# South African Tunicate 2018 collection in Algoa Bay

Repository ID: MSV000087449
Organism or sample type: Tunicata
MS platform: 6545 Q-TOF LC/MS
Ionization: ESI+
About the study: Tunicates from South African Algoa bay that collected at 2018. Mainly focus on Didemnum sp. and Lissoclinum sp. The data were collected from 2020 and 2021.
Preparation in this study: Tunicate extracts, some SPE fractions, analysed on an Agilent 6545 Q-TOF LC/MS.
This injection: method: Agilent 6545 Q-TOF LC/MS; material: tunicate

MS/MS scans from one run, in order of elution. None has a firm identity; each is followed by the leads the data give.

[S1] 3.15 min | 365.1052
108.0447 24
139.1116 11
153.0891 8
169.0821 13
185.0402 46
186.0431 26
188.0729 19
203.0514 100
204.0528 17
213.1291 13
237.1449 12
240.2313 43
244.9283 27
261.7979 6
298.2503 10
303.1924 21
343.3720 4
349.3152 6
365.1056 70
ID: Ion C12H22NaO11+, likely [M+Na]+ of C12H22O11; structure open.

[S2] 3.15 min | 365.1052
55.0186 54 C3H3O+
58.0635 45
86.0603 40
106.0726 23
136.0865 15
153.0903 7 C9H13O2+
157.0981 29
160.1220 7
162.1021 9
179.0863 16
203.0524 100 C6H12NaO6+
225.1118 27
244.9188 5
286.7702 17
304.7619 15
ID: Tentative composition C12H22NaO11+. Class: Organooxygen compounds.

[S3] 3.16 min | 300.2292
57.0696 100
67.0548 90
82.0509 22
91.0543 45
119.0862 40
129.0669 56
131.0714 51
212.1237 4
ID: Fragments with one fitting formula: 119.0862 C9H11+, 91.0543 C7H7+, 67.0548 C5H7+, 57.0696 C4H9+. No confident formula. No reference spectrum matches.

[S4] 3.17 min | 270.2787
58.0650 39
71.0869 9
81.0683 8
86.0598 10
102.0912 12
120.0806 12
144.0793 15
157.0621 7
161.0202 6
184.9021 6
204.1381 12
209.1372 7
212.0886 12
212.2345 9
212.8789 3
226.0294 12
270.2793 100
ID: Composition C17H36NO+; not identified further. A better scan would help confirm this.

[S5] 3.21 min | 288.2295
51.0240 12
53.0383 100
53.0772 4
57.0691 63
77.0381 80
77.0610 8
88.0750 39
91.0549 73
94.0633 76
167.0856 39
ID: Fragments with one fitting formula: 88.0750 C4H10NO+, 77.0381 C6H5+, 57.0691 C4H9+, 53.0383 C4H5+. No confident formula. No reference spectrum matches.

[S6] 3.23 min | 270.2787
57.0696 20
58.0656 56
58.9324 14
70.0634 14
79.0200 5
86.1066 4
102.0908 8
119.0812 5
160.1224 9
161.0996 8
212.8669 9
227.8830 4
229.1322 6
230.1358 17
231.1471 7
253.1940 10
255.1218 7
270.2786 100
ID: Tentative composition C17H36NO+.

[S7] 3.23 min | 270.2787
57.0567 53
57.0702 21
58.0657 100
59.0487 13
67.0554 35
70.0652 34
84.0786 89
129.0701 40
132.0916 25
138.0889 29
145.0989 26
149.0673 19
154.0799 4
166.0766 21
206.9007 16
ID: Tentative composition C17H36NO+.

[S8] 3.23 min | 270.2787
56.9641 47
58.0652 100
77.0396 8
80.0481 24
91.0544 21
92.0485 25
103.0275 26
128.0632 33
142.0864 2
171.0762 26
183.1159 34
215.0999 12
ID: Composition C17H36NO+; not identified further. A better scan would help confirm this.

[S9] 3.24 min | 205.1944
51.0226 4
52.0270 25
53.0389 29 C4H5+
55.0543 34 C4H7+
65.0397 100
67.0545 82 C5H7+
77.0376 88 C6H5+
78.0412 22
79.0547 51 C6H7+
91.0547 50 C7H7+
116.0567 20
ID: Composition C15H25+; not identified further.

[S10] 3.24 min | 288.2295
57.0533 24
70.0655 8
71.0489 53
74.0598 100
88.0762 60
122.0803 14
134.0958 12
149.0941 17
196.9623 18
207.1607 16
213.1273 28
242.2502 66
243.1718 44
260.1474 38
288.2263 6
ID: Losses from the precursor: C2H7N to 243.1718. Fragments with one fitting formula: 88.0762 C4H10NO+, 74.0598 C3H8NO+, 70.0655 C4H8N+. No confident formula. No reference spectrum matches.

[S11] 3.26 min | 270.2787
57.0693 34 C4H9+
58.0657 55 C3H8N+
83.0478 5
84.0456 2
84.0799 9 C5H10N+
114.0920 9 C6H12NO+
159.1163 7
165.8672 8
184.1196 10
191.8543 12
196.0197 10
197.1302 9
212.2360 16 C14H30N+ loss of C3H6O
228.1488 17
228.8249 16
238.0707 6
246.2257 2
255.2163 5
270.2788 100 precursor
ID: Tentative composition C17H36NO+.

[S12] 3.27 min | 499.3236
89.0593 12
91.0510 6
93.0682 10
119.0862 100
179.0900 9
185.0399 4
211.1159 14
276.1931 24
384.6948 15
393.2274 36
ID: Fragments with one fitting formula: 119.0862 C9H11+, 89.0593 C4H9O2+. No confident formula. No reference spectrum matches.

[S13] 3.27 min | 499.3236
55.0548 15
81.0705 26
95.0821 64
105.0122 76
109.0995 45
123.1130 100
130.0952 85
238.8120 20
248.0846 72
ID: Fragments with one fitting formula: 81.0705 C6H9+, 55.0548 C4H7+. No confident formula. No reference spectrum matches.

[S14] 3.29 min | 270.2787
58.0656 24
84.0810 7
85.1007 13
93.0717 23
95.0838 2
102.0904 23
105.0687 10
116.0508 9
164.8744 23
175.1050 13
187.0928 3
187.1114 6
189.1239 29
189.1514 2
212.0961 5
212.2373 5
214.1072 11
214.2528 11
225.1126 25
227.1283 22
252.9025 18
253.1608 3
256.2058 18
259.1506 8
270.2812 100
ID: Fragments with one fitting formula: 85.1007 C6H13+, 84.0810 C5H10N+, 58.0656 C3H8N+. No confident formula. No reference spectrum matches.

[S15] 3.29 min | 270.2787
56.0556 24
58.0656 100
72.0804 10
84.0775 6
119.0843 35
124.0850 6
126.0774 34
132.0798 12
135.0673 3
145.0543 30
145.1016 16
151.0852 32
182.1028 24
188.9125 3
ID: Composition C17H36NO+; not identified further. A better scan would help confirm this.

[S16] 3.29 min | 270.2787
55.0549 27 C4H7+
58.0651 100 C3H8N+
71.0723 18
72.0809 29 C4H10N+
91.0545 38
94.9977 9
111.0535 32
116.0485 38
129.0696 5
172.1153 17
ID: Tentative composition C17H36NO+.

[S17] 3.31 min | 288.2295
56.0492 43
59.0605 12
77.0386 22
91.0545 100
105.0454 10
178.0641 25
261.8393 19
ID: Fragments with one fitting formula: 77.0386 C6H5+, 59.0605 C2H7N2+, 56.0492 C3H6N+. No confident formula. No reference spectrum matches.

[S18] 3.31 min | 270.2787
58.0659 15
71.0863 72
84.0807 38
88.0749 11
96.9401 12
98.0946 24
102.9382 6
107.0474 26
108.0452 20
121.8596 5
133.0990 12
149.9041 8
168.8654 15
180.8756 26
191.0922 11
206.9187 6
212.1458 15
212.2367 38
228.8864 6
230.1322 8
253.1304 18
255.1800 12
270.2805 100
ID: Tentative composition C17H36NO+.

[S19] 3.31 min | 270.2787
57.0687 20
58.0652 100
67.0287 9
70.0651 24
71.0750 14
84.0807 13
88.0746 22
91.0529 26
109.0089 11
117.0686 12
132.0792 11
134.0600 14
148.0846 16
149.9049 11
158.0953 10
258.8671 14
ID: Tentative composition C17H36NO+.
